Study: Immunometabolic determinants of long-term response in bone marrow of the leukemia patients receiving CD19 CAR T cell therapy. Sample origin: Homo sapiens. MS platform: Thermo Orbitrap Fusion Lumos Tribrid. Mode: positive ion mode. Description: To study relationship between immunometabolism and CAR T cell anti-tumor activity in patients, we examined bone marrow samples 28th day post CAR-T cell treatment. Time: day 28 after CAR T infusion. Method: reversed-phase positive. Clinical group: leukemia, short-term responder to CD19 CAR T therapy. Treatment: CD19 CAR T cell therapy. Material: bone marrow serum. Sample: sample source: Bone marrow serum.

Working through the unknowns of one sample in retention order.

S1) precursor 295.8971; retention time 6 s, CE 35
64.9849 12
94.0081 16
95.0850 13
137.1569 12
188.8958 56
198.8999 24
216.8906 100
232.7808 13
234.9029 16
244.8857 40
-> Likely inorganic or metal-containing ion. Estimated probability 0.80.

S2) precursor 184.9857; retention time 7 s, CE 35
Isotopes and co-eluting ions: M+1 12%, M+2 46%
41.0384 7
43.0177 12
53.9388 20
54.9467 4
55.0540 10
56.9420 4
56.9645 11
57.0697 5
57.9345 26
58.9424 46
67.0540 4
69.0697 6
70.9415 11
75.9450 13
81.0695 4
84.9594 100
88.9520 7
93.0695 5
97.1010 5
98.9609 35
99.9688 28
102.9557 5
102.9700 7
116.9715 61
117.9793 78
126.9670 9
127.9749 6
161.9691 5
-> Likely inorganic or metal-containing ion. Estimated probability 0.65.

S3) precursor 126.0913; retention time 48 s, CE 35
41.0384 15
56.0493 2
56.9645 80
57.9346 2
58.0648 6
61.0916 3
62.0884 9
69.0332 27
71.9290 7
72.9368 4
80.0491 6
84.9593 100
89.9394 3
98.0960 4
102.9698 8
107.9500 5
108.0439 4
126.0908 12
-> The ion is C7H12NO+. Some main peaks are unassigned, so the spectrum may be mixed. The spectrum may be mixed.

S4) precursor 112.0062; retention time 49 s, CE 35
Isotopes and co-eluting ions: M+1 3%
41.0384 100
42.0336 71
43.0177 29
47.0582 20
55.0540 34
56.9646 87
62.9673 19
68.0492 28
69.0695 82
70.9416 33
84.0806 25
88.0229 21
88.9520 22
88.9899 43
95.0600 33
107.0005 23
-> No annotation.

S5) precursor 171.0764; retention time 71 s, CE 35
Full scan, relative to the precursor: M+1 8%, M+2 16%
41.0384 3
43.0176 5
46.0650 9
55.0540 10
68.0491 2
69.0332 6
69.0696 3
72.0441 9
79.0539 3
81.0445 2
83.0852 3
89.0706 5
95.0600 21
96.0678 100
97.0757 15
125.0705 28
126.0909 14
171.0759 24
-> Tentatively 1-methyl-5-imidazolelactic acid, Cn1cncc1CC(O)C(=O)O (C7H10N2O3, [M+H]+). Class: Azoles. Estimated probability 0.62.
Structure candidates for C7H10N2O3 [M+H]+, most likely first: 0.62 1-methyl-5-imidazolelactic acid, Cn1cncc1CC(O)C(=O)O; 0.07 2-hydroxy-3-(1-methylimidazol-4-yl)propanoic acid, Cn1cnc(CC(O)C(=O)O)c1; 0.31 something else
Annotated peaks: 171.0759 C7H11N2O3+ precursor; 125.0705 C6H9N2O+; 97.0757 C5H9N2+; 95.0600 C5H7N2+; 89.0706 C3H9N2O+; 72.0441 C3H6NO+; 69.0332 C4H5O+; 55.0540 C4H7+; 46.0650 C2H8N+; 43.0176 C2H3O+

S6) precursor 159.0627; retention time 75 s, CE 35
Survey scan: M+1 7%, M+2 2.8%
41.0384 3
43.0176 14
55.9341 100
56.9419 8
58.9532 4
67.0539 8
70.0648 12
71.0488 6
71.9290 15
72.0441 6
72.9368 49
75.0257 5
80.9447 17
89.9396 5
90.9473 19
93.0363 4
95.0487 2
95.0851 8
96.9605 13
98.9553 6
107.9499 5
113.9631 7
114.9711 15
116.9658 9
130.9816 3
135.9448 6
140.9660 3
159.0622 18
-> No annotation.

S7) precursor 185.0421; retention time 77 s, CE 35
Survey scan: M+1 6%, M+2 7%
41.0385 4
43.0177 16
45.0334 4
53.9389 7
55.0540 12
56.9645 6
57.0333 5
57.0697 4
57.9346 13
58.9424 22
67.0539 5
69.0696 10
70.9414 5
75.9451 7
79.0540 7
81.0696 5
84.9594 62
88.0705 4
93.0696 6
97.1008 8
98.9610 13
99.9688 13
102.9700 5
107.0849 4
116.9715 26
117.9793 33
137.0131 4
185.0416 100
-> Tentative composition C12H9S+. May be an in-source fragment. Some main peaks are unassigned, so the spectrum may be mixed.

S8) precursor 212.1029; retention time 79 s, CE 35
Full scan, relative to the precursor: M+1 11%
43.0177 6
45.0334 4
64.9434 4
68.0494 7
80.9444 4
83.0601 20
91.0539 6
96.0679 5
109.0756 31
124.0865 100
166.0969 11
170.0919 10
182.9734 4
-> Tentatively N-Acetyl-1-methyl-histidine, CC(=O)NC(Cc1cn(C)cn1)C(=O)O (C9H13N3O3, [M+H]+). Class: Carboxylic acids and derivatives. Estimated probability 0.51.
Structure candidates for C9H13N3O3 [M+H]+, most likely first: 0.51 N-Acetyl-1-methyl-histidine, CC(=O)NC(Cc1cn(C)cn1)C(=O)O; 0.05 N-Acetyl-3-methylhistidine, CC(=O)NC(Cc1cncn1C)C(=O)O; 0.44 something else
Annotated peaks: 170.0919 C7H12N3O2+; 166.0969 C8H12N3O+; 124.0865 C6H10N3+; 109.0756 C6H9N2+; 91.0539 C7H7+; 83.0601 C4H7N2+; 68.0494 C4H6N+; 45.0334 C2H5O+; 43.0177 C2H3O+

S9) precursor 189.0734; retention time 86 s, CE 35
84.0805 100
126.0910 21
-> Low-mass fragments fit 84.0805 C5H10N+. Commonly read as 84.0805 (lysine or pipecolate immonium), though other structures fit. The spectrum may be mixed.

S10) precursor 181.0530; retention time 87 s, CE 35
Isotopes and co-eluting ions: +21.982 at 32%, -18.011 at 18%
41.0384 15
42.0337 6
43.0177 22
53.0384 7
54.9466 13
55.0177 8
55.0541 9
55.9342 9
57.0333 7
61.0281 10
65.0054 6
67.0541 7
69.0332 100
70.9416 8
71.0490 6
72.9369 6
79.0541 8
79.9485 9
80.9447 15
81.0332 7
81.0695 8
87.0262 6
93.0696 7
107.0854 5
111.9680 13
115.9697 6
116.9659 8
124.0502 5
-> Candidate ion formulas, none certain: C6H13O4S+ 0.57. If right, neutral C6H12O4S, [M+H]+. Under C6H13O4S+: fragment formulas: 87.0262 C4H7S+, 81.0695 C6H9+, 81.0332 C5H5O+, 79.0541 C6H7+, 71.0490 C4H7O+, 69.0332 C4H5O+, 67.0541 C5H7+, 65.0054 CH5OS+, 61.0281 C2H5O2+, 57.0333 C3H5O+, 55.0541 C4H7+, 55.0177 C3H3O+, 53.0384 C4H5+, 43.0177 C2H3O+, 41.0384 C3H5+.

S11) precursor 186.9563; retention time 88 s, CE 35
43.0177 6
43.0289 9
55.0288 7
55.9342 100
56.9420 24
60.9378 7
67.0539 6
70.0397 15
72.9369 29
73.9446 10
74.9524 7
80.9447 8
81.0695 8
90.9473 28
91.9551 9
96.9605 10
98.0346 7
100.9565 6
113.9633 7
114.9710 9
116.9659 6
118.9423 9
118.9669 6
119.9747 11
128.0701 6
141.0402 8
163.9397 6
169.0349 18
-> Likely inorganic or metal-containing ion. Estimated probability 0.80.

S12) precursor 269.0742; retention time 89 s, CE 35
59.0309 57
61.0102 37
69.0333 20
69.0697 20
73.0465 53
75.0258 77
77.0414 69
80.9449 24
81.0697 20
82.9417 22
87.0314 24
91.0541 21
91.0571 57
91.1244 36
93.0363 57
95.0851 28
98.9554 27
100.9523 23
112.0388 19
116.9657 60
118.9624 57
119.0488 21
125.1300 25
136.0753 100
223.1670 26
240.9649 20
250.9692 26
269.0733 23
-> Tentative composition C9H14N2NaO6+. This ion alone may not settle the call. Some main peaks are unassigned, so the spectrum may be mixed. The spectrum may be mixed.

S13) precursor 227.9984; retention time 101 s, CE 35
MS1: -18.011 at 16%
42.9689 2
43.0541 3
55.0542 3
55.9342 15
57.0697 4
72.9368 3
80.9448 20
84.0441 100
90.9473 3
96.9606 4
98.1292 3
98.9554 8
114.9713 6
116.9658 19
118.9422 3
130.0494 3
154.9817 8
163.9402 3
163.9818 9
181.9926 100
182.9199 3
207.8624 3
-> Mass differences fit CH2O2 to 181.9926.

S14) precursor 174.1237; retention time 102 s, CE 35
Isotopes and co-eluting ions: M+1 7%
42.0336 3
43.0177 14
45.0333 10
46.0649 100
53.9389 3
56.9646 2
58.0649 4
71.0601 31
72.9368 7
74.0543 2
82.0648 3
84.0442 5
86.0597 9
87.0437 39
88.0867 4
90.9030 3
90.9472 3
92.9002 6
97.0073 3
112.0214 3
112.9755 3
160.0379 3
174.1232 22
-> Likely 4-[[amino(dimethylamino)methylidene]amino]butanoic acid, CN(C)C(N)=NCCCC(=O)O (C7H15N3O2, [M+H]+). Class: Carboxylic acids and derivatives. Estimated probability 0.70.
Structure candidates for C7H15N3O2 [M+H]+, most likely first: 0.70 4-[[amino(dimethylamino)methylidene]amino]butanoic acid, CN(C)C(N)=NCCCC(=O)O; 0.30 something else
Annotated peaks: 174.1232 C7H16N3O2+ precursor; 87.0437 C4H7O2+; 86.0597 C4H8NO+; 84.0442 C4H6NO+; 71.0601 C3H7N2+; 58.0649 C3H8N+; 46.0649 C2H8N+; 45.0333 C2H5O+; 43.0177 C2H3O+

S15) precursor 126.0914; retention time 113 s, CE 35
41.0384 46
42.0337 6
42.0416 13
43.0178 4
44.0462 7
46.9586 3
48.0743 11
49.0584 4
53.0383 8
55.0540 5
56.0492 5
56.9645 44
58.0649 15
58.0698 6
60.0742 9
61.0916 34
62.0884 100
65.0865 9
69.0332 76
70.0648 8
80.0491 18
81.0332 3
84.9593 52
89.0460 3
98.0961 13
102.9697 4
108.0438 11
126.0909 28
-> The ion is C7H12NO+. Some main peaks are unassigned, so the spectrum may be mixed. The spectrum may be mixed.

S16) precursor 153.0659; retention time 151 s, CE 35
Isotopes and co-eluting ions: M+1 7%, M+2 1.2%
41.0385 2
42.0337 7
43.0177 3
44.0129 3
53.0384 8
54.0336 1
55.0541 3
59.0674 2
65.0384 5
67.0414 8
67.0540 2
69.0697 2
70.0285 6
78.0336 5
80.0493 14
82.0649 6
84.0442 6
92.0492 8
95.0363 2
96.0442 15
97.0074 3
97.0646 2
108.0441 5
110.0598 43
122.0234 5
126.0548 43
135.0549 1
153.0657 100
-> Tentatively N1-Methyl-2-pyridone-5-carboxamide, Cn1cc(C(N)=O)ccc1=O (C7H8N2O2, [M+H]+). Class: Pyridines and derivatives. Estimated probability 0.54.
Structure candidates for C7H8N2O2 [M+H]+, most likely first: 0.54 N1-Methyl-2-pyridone-5-carboxamide, Cn1cc(C(N)=O)ccc1=O; 0.46 something else
Annotated peaks: 153.0657 C7H9N2O2+ precursor; 126.0548 C6H8NO2+; 122.0234 C6H4NO2+; 110.0598 C6H8NO+; 108.0441 C6H6NO+; 97.0646 C6H9O+; 96.0442 C5H6NO+; 92.0492 C6H6N+; 84.0442 C4H6NO+; 82.0649 C5H8N+; 80.0493 C5H6N+; 78.0336 C5H4N+; 70.0285 C3H4NO+; 69.0697 C5H9+; 65.0384 C5H5+; 55.0541 C4H7+; 53.0384 C4H5+; 44.0129 CH2NO+; 43.0177 C2H3O+; 42.0337 C2H4N+; 41.0385 C3H5+

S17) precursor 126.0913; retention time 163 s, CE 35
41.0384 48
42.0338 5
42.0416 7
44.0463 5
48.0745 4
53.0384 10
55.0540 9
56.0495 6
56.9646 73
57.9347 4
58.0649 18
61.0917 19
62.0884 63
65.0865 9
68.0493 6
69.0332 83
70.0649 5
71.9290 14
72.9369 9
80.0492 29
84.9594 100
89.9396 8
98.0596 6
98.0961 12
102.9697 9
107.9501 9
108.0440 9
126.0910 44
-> The ion is C7H12NO+. Some main peaks are unassigned, so the spectrum may be mixed. The spectrum may be mixed.

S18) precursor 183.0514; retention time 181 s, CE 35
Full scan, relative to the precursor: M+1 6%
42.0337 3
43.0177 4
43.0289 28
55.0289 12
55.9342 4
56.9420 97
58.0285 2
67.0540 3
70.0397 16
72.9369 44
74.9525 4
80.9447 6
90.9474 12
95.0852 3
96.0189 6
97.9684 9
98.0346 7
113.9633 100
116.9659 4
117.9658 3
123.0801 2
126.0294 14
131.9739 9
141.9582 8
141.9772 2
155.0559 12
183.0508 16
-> The ion is C6H7N4O3+. Some main peaks are unassigned, so the spectrum may be mixed.

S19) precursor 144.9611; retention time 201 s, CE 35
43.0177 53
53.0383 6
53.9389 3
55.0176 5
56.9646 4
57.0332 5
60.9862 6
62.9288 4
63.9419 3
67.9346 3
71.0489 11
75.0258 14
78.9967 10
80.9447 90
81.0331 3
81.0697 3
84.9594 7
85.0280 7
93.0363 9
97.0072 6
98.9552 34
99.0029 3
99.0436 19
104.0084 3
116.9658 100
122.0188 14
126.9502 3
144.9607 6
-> Mass differences fit CO to 116.9658, CH2O2 to 98.9552, CH2O2 + H2O to 80.9447. The spectrum may be mixed.
